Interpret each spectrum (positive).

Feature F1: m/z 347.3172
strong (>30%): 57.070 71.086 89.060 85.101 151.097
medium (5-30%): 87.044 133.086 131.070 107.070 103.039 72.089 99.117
Ion formula probably C20H43O4+. Observed at 4.8 min.
Assigned peaks: 57.070 C4H9+ | 71.086 C5H11+ | 85.101 C6H13+ | 87.044 C4H7O2+ | 99.117 C7H15+ | 103.039 C4H7O3+ | 107.070 C4H11O3+ | 131.070 C6H11O3+ | 151.097 C6H15O4+ (loss of C14H28)
Structure candidates for C20H42O4 [M+H]+, most likely first: 2-[2-(2-tetradecoxyethoxy)ethoxy]ethanol, CCCCCCCCCCCCCCOCCOCCOCCO: 43% | none of these: 57%

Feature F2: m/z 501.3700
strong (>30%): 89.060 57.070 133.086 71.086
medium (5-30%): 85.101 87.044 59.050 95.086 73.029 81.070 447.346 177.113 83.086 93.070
By mass alone: 95.086 C7H11+, 93.070 C7H9+, 89.060 C4H9O2+, 87.044 C4H7O2+, 85.101 C6H13+, 83.086 C6H11+, 81.070 C6H9+, 73.029 C3H5O2+, 71.086 C5H11+, 59.050 C3H7O+, 57.070 C4H9+. Possible markers: 89.060 (polyethylene glycol unit). No confident formula. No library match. Observed at 4.8 min.

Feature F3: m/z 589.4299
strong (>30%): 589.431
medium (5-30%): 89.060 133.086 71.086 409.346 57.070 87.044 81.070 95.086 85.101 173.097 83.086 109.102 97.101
Ranked ion formulas (unconfirmed): C32H61O9+ 0.58. The first would be C32H60O9 as [M+H]+. Assuming C32H61O9+: main product ions: 409.346 C29H45O+, 173.097 C12H13O+, 109.102 C8H13+, 97.101 C7H13+, 95.086 C7H11+, 87.044 C4H7O2+, 85.101 C6H13+, 83.086 C6H11+, 81.070 C6H9+, 71.086 C5H11+, 57.070 C4H9+. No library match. Observed at 4.9 min.

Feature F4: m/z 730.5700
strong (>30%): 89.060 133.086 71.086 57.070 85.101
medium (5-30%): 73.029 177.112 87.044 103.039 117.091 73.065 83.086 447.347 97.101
Tentatively CCCCCCCCCCCCCCCOCCOCCOCCOCCOCCOCCOCCOCCOCCOCCOCCO or a related isomer (C37H76O12, [M+NH4]+). Observed at 4.9 min.
Assigned peaks: 57.070 C4H9+ | 71.086 C5H11+ | 73.029 C3H5O2+ | 73.065 C4H9O+ | 83.086 C6H11+ | 85.101 C6H13+ | 87.044 C4H7O2+ | 89.060 C4H9O2+ | 97.101 C7H13+ | 103.039 C4H7O3+ | 117.091 C6H13O2+ | 133.086 C6H13O3+ | 177.112 C8H17O4+
Structure candidates for C37H76O12 [M+NH4]+, most likely first: CCCCCCCCCCCCCCCOCCOCCOCCOCCOCCOCCOCCOCCOCCOCCOCCO: 50% | none of these: 50%

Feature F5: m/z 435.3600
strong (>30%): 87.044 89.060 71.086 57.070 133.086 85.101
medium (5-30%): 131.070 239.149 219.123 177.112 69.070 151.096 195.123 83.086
Ion formula probably C29H48NaO+. This ion alone may not settle the call. Much of the strong signal is not assigned to this ion. Observed at 4.9 min.

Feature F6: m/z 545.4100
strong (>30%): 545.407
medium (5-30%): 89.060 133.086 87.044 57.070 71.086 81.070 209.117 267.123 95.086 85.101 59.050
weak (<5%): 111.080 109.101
By mass alone: 109.101 C8H13+, 95.086 C7H11+, 89.060 C4H9O2+, 87.044 C4H7O2+, 85.101 C6H13+, 81.070 C6H9+, 71.086 C5H11+, 59.050 C3H7O+, 57.070 C4H9+. Possible markers: 89.060 (polyethylene glycol unit). No confident formula. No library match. Observed at 4.9 min.

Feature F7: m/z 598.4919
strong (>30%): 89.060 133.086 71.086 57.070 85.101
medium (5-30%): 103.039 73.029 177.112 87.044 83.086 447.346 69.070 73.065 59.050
Tentatively CCCCCCCCCCCCCCCOCCOCCOCCOCCOCCOCCOCCOCCO or a related isomer (C31H64O9, [M+NH4]+). Likely class: Organooxygen compounds. Observed at 4.9 min.
Assigned peaks: 57.070 C4H9+ | 59.050 C3H7O+ | 69.070 C5H9+ | 71.086 C5H11+ | 73.029 C3H5O2+ | 73.065 C4H9O+ | 83.086 C6H11+ | 85.101 C6H13+ | 87.044 C4H7O2+ | 103.039 C4H7O3+
Structure candidates for C31H64O9 [M+NH4]+, most likely first: CCCCCCCCCCCCCCCOCCOCCOCCOCCOCCOCCOCCOCCO: 63% | none of these: 37%

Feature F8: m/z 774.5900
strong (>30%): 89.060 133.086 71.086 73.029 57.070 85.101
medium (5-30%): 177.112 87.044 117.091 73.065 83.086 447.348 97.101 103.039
Ion C39H84NO13+, likely [M+NH4]+ of C39H80O13; structure open. Observed at 4.9 min.
Assigned peaks: 57.070 C4H9+ | 71.086 C5H11+ | 73.029 C3H5O2+ | 73.065 C4H9O+ | 83.086 C6H11+ | 85.101 C6H13+ | 87.044 C4H7O2+ | 89.060 C4H9O2+ | 97.101 C7H13+ | 103.039 C4H7O3+ | 117.091 C6H13O2+ | 133.086 C6H13O3+ | 177.112 C8H17O4+
Structure candidates for C39H80O13 [M+NH4]+, most likely first: CCCCCCCCCCCCCCCOCCOCCOCCOCCOCCOCCOCCOCCOCCOCCOCCOCCO: 8% | CCCCCCCCCCCCCOCC(C)OCC(C)OCCOCCOCCOCCOCCOCCOCCOCCOCCOCCO (in silico): 3% | CCCCCCCCCCCCOCC(C)OCC(C)OCC(C)OCCOCCOCCOCCOCCOCCOCCOCCOCCO (in silico): 3% | none of these: 86%

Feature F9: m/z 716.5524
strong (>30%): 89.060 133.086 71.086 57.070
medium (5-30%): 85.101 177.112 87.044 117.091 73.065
Tentatively CCCCCCCCCCCCCCOCCOCCOCCOCCOCCOCCOCCOCCOCCOCCOCCO or a related isomer (C36H74O12, [M+NH4]+). Likely class: Organooxygen compounds. Observed at 4.9 min.
Assigned peaks: 57.070 C4H9+ | 71.086 C5H11+ | 73.065 C4H9O+ | 85.101 C6H13+ | 87.044 C4H7O2+ | 89.060 C4H9O2+ | 117.091 C6H13O2+ | 133.086 C6H13O3+ | 177.112 C8H17O4+
Structure candidates for C36H74O12 [M+NH4]+, most likely first: CCCCCCCCCCCCCCOCCOCCOCCOCCOCCOCCOCCOCCOCCOCCOCCO: 56% | none of these: 44%

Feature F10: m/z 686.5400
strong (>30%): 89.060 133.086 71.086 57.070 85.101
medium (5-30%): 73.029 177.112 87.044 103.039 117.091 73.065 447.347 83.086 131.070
Tentatively CCCCCCCCCCCCCCCOCCOCCOCCOCCOCCOCCOCCOCCOCCOCCO or a related isomer (C35H72O11, [M+NH4]+). Likely class: Organooxygen compounds. Observed at 4.9 min.
Assigned peaks: 57.070 C4H9+ | 71.086 C5H11+ | 73.029 C3H5O2+ | 73.065 C4H9O+ | 83.086 C6H11+ | 85.101 C6H13+ | 87.044 C4H7O2+ | 89.060 C4H9O2+ | 103.039 C4H7O3+ | 117.091 C6H13O2+ | 131.070 C6H11O3+ | 133.086 C6H13O3+ | 177.112 C8H17O4+
Structure candidates for C35H72O11 [M+NH4]+, most likely first: CCCCCCCCCCCCCCCOCCOCCOCCOCCOCCOCCOCCOCCOCCOCCO: 40% | none of these: 60%

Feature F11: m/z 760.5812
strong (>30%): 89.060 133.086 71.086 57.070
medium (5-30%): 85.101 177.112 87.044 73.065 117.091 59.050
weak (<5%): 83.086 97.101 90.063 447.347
Tentatively CCCCCCCCCCCCCCOCCOCCOCCOCCOCCOCCOCCOCCOCCOCCOCCOCCO or a related isomer (C38H78O13, [M+NH4]+). Observed at 4.9 min.
Assigned peaks: 57.070 C4H9+ | 59.050 C3H7O+ | 71.086 C5H11+ | 73.065 C4H9O+ | 83.086 C6H11+ | 85.101 C6H13+ | 87.044 C4H7O2+ | 89.060 C4H9O2+ | 97.101 C7H13+ | 117.091 C6H13O2+ | 133.086 C6H13O3+ | 177.112 C8H17O4+
Structure candidates for C38H78O13 [M+NH4]+, most likely first: CCCCCCCCCCCCCCOCCOCCOCCOCCOCCOCCOCCOCCOCCOCCOCCOCCO: 53% | none of these: 47%

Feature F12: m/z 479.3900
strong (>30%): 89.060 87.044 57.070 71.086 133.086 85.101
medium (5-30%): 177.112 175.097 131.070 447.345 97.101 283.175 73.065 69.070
By mass alone: 131.070 C6H11O3+, 97.101 C7H13+, 89.060 C4H9O2+, 87.044 C4H7O2+, 85.101 C6H13+, 73.065 C4H9O+, 71.086 C5H11+, 69.070 C5H9+, 57.070 C4H9+. Possible markers: 89.060 (polyethylene glycol unit). No confident formula. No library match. Observed at 4.9 min.

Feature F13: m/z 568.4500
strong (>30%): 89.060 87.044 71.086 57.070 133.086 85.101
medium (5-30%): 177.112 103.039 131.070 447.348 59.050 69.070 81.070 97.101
By mass alone: 103.039 C4H7O3+, 97.101 C7H13+, 89.060 C4H9O2+, 87.044 C4H7O2+, 85.101 C6H13+, 81.070 C6H9+, 71.086 C5H11+, 69.070 C5H9+, 59.050 C3H7O+, 57.070 C4H9+. Possible markers: 89.060 (polyethylene glycol unit). No confident formula. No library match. Observed at 4.9 min.

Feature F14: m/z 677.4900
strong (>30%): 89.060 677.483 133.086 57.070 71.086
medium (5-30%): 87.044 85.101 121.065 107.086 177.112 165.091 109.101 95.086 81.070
By mass alone: 109.101 C8H13+, 107.086 C8H11+, 95.086 C7H11+, 89.060 C4H9O2+, 87.044 C4H7O2+, 85.101 C6H13+, 81.070 C6H9+, 71.086 C5H11+, 57.070 C4H9+. Possible markers: 89.060 (polyethylene glycol unit). No confident formula. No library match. Observed at 4.9 min.

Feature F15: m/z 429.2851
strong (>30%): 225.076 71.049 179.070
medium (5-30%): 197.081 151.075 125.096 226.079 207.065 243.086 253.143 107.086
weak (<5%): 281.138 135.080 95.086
Ion C23H41O7+, likely [M+H]+ of C23H40O7; structure open. Observed at 4.9 min.
Assigned peaks: 71.049 C4H7O+ | 95.086 C7H11+ | 107.086 C8H11+ | 125.096 C8H13O+ | 135.080 C9H11O+ | 151.075 C9H11O2+ | 179.070 C10H11O3+ | 197.081 C10H13O4+ | 207.065 C11H11O4+ | 225.076 C11H13O5+ | 243.086 C11H15O6+ (loss of C12H26O) | 253.143 C14H21O4+ (loss of C9H20O3)

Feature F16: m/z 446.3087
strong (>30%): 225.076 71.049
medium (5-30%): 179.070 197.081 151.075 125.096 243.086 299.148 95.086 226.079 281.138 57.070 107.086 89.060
Ion C23H44NO7+, likely [M+NH4]+ of C23H40O7; structure open. Observed at 4.9 min.
Assigned peaks: 57.070 C4H9+ | 71.049 C4H7O+ | 89.060 C4H9O2+ | 95.086 C7H11+ | 107.086 C8H11+ | 125.096 C8H13O+ | 151.075 C9H11O2+ | 179.070 C10H11O3+ | 197.081 C10H13O4+ | 225.076 C11H13O5+ | 243.086 C11H15O6+

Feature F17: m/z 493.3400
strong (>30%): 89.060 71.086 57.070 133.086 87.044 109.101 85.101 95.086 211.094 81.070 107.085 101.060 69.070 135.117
By mass alone: 135.117 C10H15+, 109.101 C8H13+, 107.085 C8H11+, 95.086 C7H11+, 89.060 C4H9O2+, 87.044 C4H7O2+, 85.101 C6H13+, 81.070 C6H9+, 71.086 C5H11+, 69.070 C5H9+, 57.070 C4H9+. Possible markers: 89.060 (polyethylene glycol unit). No confident formula. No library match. Observed at 4.9 min.

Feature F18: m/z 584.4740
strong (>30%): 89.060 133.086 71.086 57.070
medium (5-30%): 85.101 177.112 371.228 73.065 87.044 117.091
Tentatively CCCCCCCCCCCCCCOCCOCCOCCOCCOCCOCCOCCOCCO or a related isomer (C30H62O9, [M+NH4]+). Likely class: Organooxygen compounds. Observed at 4.9 min.
Assigned peaks: 57.070 C4H9+ | 71.086 C5H11+ | 73.065 C4H9O+ | 85.101 C6H13+ | 87.044 C4H7O2+ | 89.060 C4H9O2+ | 117.091 C6H13O2+ | 133.086 C6H13O3+ | 177.112 C8H17O4+ | 371.228 C16H35O9+
Structure candidates for C30H62O9 [M+NH4]+, most likely first: CCCCCCCCCCCCCCOCCOCCOCCOCCOCCOCCOCCOCCO: 51% | none of these: 49%

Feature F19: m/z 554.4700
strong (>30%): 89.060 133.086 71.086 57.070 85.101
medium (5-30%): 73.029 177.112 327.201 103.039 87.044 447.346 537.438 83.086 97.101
By mass alone: 103.039 C4H7O3+, 97.101 C7H13+, 89.060 C4H9O2+, 87.044 C4H7O2+, 85.101 C6H13+, 83.086 C6H11+, 73.029 C3H5O2+, 71.086 C5H11+, 57.070 C4H9+. Possible markers: 89.060 (polyethylene glycol unit). No confident formula. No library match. Observed at 4.9 min.

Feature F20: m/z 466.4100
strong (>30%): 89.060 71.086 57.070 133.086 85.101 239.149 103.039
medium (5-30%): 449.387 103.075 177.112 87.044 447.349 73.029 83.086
Ion C25H56NO6+, likely [M+NH4]+ of C25H52O6; structure open. Observed at 4.9 min.
Assigned peaks: 57.070 C4H9+ | 71.086 C5H11+ | 73.029 C3H5O2+ | 83.086 C6H11+ | 85.101 C6H13+ | 87.044 C4H7O2+ | 103.039 C4H7O3+ | 103.075 C5H11O2+ | 239.149 C10H23O6+
Structure candidates for C25H52O6 [M+NH4]+, most likely first: CCCCCCCCCCCCCCCOCCOCCOCCOCCOCCO: 43% | none of these: 57%

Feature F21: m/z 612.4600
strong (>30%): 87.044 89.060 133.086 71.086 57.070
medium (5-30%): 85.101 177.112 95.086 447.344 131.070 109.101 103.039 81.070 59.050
By mass alone: 109.101 C8H13+, 103.039 C4H7O3+, 95.086 C7H11+, 89.060 C4H9O2+, 87.044 C4H7O2+, 85.101 C6H13+, 81.070 C6H9+, 71.086 C5H11+, 59.050 C3H7O+, 57.070 C4H9+. Possible markers: 89.060 (polyethylene glycol unit). No confident formula. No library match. Observed at 5.0 min.

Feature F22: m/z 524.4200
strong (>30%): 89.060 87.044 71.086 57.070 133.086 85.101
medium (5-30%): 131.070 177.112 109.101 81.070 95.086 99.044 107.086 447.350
By mass alone: 109.101 C8H13+, 107.086 C8H11+, 95.086 C7H11+, 89.060 C4H9O2+, 87.044 C4H7O2+, 85.101 C6H13+, 81.070 C6H9+, 71.086 C5H11+, 57.070 C4H9+. Possible markers: 89.060 (polyethylene glycol unit). No confident formula. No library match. Observed at 5.0 min.

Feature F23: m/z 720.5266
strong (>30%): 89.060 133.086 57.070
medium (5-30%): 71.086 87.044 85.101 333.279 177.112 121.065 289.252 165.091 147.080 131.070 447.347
Ion formula probably C38H74NO11+. Observed at 5.0 min.
Assigned peaks: 57.070 C4H9+ | 71.086 C5H11+ | 85.101 C6H13+ | 87.044 C4H7O2+ | 121.065 C8H9O+ | 131.070 C6H11O3+ | 147.080 C10H11O+ | 165.091 C10H13O2+ | 289.252 C20H33O+ | 333.279 C22H37O2+
Structure candidates for C38H70O11 [M+NH4]+, most likely first: CCCCCCCCCCCCc1ccc(OCCOCCOCCOCCOCCOCCOCCOCCOCCOCCO)cc1 (in silico): 22% | none of these: 78%

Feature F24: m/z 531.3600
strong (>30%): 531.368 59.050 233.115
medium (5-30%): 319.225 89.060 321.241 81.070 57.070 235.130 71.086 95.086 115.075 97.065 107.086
By mass alone: 107.086 C8H11+, 95.086 C7H11+, 89.060 C4H9O2+, 81.070 C6H9+, 71.086 C5H11+, 59.050 C3H7O+, 57.070 C4H9+. Possible markers: 89.060 (polyethylene glycol unit). No confident formula. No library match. Observed at 5.0 min.

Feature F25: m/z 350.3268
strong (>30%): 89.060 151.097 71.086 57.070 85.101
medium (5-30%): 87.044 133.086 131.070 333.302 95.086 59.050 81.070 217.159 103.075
Tentatively 2-[2-(2-tridecoxyethoxy)ethoxy]ethanol, CCCCCCCCCCCCCOCCOCCOCCO or a related isomer (C19H40O4, [M+NH4]+). Likely class: Organooxygen compounds. Observed at 5.0 min.
Assigned peaks: 57.070 C4H9+ | 59.050 C3H7O+ | 71.086 C5H11+ | 81.070 C6H9+ | 85.101 C6H13+ | 87.044 C4H7O2+ | 95.086 C7H11+ | 103.075 C5H11O2+ | 131.070 C6H11O3+ | 151.097 C6H15O4+ (loss of C13H29N) | 333.302 C19H41O4+ (loss of NH3)
Structure candidates for C19H40O4 [M+NH4]+, most likely first: 2-[2-(2-tridecoxyethoxy)ethoxy]ethanol, CCCCCCCCCCCCCOCCOCCOCCO: 56% | 2-[2-[2-(11-methyldodecoxy)ethoxy]ethoxy]ethanol, CC(C)CCCCCCCCCCOCCOCCOCCO: 7% | none of these: 37%

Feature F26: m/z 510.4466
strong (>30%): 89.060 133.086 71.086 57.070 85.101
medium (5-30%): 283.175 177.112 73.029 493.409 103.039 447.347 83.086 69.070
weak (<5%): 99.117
By mass alone: 103.039 C4H7O3+, 89.060 C4H9O2+, 85.101 C6H13+, 83.086 C6H11+, 73.029 C3H5O2+, 71.086 C5H11+, 69.070 C5H9+, 57.070 C4H9+. Possible markers: 89.060 (polyethylene glycol unit). No confident formula. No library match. Observed at 5.0 min.

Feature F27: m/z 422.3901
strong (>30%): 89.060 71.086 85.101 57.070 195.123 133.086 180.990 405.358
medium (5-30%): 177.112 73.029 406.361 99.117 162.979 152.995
By mass alone: 99.117 C7H15+, 89.060 C4H9O2+, 85.101 C6H13+, 73.029 C3H5O2+, 71.086 C5H11+, 57.070 C4H9+. Possible markers: 89.060 (polyethylene glycol unit). No confident formula. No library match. Observed at 5.0 min.

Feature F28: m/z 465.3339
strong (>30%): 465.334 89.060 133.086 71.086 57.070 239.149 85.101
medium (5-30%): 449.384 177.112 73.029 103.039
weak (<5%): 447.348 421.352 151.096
Ion formula probably C29H46NaO3+. This ion alone may not settle the call. Observed at 5.0 min.
Assigned peaks: 57.070 C4H9+ | 71.086 C5H11+ | 73.029 C3H5O2+ | 85.101 C6H13+ | 103.039 C4H7O3+ | 465.334 C29H46NaO3+ (precursor)

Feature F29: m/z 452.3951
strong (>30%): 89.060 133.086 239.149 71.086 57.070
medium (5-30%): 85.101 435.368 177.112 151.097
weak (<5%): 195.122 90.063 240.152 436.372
Tentatively CCCCCCCCCCCCCCOCCOCCOCCOCCOCCO or a related isomer (C24H50O6, [M+NH4]+). Likely class: Organooxygen compounds. Observed at 5.0 min.
Assigned peaks: 57.070 C4H9+ | 71.086 C5H11+ | 85.101 C6H13+ | 151.097 C6H15O4+ | 195.122 C8H19O5+ | 239.149 C10H23O6+ | 435.368 C24H51O6+ (loss of NH3)
Structure candidates for C24H50O6 [M+NH4]+, most likely first: CCCCCCCCCCCCCCOCCOCCOCCOCCOCCO: 55% | none of these: 45%

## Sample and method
Source: Homo sapiens
MS platform: Q Exactive
Extract: ethanol-water (9:1)
Material: arm skin swab
Method: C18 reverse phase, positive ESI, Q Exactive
Time: day 3
